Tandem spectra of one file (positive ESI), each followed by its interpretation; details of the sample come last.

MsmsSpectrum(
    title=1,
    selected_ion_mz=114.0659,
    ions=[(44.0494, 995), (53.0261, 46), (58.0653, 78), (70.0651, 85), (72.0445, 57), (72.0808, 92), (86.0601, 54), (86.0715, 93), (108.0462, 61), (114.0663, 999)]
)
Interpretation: [M+H]+ of C4H7N3O, probably Creatinine, CN1CC(=O)NC1=N. Class: Carboxylic acids and derivatives. Confidence 0.86. It comes off at 13.7 min. Collision energy 50.
Peak formulas, by exact mass: m/z 114.0663 C4H8N3O+ precursor; m/z 86.0715 C3H8N3+ (CO lost); m/z 72.0445 C3H6NO+ (CH2N2 lost); m/z 58.0653 C3H8N+ (CN2O lost); m/z 44.0494 C2H6N+ (C2H2N2O lost)
Structure candidates for C4H7N3O [M+H]+, most likely first: Creatinine, CN1CC(=O)NC1=N, p=86%; something else, p=14%

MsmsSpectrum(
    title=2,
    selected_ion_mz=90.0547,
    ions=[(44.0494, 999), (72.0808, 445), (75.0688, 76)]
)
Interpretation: Likely formula C3H7NO2 ([M+H]+, ion C3H8NO2+). Confidence 0.76. It comes off at 13.7 min. Collision energy 50.
Peak formulas, by exact mass: m/z 44.0494 C2H6N+ (CH2O2 lost)
Structure candidates for C3H7NO2 [M+H]+, most likely first: Alanine, CC(N)C(=O)O, p=14%; beta-Alanine, NCCC(=O)O, p=4%; Sarcosine, CNCC(=O)O, p=4%; something else, p=78%

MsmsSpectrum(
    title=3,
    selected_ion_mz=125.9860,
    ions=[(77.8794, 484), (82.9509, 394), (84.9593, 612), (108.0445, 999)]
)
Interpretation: Reads as inorganic or metal-containing ion. Confidence 0.65. It comes off at 13.7 min. Collision energy 50.

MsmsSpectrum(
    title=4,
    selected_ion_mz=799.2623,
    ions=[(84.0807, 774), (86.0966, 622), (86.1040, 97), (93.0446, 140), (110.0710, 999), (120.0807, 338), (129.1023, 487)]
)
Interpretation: Small ions: 129.1023 C6H13N2O+, 120.0807 C8H10N+, 110.0710 C5H8N3+, 93.0446 C5H5N2+, 86.0966 C5H12N+, 84.0807 C5H10N+. The spectrum may be mixed. It comes off at 13.7 min. Collision energy 50.

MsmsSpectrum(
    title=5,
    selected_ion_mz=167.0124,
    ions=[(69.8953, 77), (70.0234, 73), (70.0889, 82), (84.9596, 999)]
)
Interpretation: Reads as inorganic or metal-containing ion. Confidence 0.65. It comes off at 13.7 min. Collision energy 50.

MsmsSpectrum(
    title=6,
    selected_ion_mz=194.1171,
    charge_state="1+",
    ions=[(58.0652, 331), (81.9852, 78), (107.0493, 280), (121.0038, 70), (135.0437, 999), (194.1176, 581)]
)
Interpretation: Precursor loses C3H9N to 135.0437. Small ions: 107.0493 C7H7O+, 58.0652 C3H8N+. It comes off at 13.7 min. Collision energy 50.

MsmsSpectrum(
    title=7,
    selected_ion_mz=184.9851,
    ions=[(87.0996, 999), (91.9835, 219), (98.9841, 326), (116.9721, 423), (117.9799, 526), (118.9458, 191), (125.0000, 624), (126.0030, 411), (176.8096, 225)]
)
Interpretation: Reads as inorganic or metal-containing ion. This scan alone may not settle the call. Confidence 0.78. The spectrum may be mixed. It comes off at 13.7 min. Collision energy 50.

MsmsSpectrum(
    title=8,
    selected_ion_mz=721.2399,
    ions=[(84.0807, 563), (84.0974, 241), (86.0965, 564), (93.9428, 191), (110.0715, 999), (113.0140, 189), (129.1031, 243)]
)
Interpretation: Small ions: 110.0715 C5H8N3+, 86.0965 C5H12N+, 84.0807 C5H10N+. The spectrum may be mixed. It comes off at 13.7 min. Collision energy 50.

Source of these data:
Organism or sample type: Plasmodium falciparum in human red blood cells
Instrument: Thermo Orbitrap Exploris 240
Health: infected
Treatment: vehicle (DMSO)
Strain: PfD7-GFP
Material: red blood cells
Time: 8 h
Sample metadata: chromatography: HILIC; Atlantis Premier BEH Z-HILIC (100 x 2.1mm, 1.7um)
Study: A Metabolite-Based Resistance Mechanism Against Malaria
